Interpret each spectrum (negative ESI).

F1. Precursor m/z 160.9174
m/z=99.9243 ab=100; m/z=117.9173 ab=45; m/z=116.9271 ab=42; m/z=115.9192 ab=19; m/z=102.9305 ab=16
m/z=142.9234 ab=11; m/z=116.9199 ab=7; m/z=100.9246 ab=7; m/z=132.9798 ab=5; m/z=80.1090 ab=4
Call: Likely inorganic or metal-containing ion. The spectrum may be mixed. tR 0.8 min. Collision energy 21.5.

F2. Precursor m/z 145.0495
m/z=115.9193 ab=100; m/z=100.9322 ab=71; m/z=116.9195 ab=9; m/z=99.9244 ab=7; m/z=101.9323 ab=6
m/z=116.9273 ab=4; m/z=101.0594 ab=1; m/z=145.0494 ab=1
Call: Likely inorganic or metal-containing ion. The spectrum may be mixed. tR 0.8 min. Collision energy 21.5.

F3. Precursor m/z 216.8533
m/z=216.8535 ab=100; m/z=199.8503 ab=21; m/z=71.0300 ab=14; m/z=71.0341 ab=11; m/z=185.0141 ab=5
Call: Likely inorganic or metal-containing ion. tR 0.8 min. Collision energy 21.5.

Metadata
Source: Solanum lycopersicum
Acquired on: Thermo Q Exactive Plus Orbitrap
Preparation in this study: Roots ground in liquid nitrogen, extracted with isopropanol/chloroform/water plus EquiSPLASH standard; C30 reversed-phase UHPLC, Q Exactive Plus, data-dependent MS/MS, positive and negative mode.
Material: roots
Strain: Moneymaker
Treatment: control (no waterlogging)
Extract: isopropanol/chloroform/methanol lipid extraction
Method: C30 reversed phase, negative mode
Study: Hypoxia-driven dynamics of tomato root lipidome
